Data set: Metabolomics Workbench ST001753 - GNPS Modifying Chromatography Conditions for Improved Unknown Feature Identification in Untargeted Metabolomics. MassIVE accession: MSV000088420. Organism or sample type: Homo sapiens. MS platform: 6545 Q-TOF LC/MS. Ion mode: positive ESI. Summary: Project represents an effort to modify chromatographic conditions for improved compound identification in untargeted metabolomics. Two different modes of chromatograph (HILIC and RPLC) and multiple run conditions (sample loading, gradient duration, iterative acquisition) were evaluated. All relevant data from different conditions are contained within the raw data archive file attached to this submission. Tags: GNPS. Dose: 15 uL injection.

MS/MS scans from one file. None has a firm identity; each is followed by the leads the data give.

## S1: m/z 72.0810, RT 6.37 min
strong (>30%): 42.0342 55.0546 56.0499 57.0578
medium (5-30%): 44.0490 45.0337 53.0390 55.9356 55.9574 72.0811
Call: C4H10N+; most likely C4H9N as [M+H]+. No structure assigned.
Annotated peaks: 42.0342: C2H4N+ (C2H6 lost) | 44.0490: C2H6N+ (C2H4 lost) | 55.0546: C4H7+ (NH3 lost) | 56.0499: C3H6N+ (CH4 lost) | 72.0811: C4H10N+ precursor

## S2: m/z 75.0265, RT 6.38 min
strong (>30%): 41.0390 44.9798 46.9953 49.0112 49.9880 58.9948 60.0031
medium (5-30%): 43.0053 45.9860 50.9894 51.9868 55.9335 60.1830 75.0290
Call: C3H7S+; most likely C3H6S as [M+H]+. No structure assigned.
Ranked candidates for C3H6S [M+H]+: methylsulfanylethene, C=CSC, p=0.18 | other, p=0.82
Annotated peaks: 41.0390: C3H5+ (H2S lost) | 44.9798: CHS+ (C2H6 lost) | 46.9953: CH3S+ (C2H4 lost) | 49.0112: CH5S+ (C2H2 lost) | 58.9948: C2H3S+ (CH4 lost)

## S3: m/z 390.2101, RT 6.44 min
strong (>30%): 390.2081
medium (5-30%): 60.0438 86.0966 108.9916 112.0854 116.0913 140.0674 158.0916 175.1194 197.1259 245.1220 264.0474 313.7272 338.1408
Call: Low-mass fragments fit 86.0966 C5H12N+, 60.0438 C2H6NO+. Possible markers: 86.0966 (leucine or isoleucine immonium).
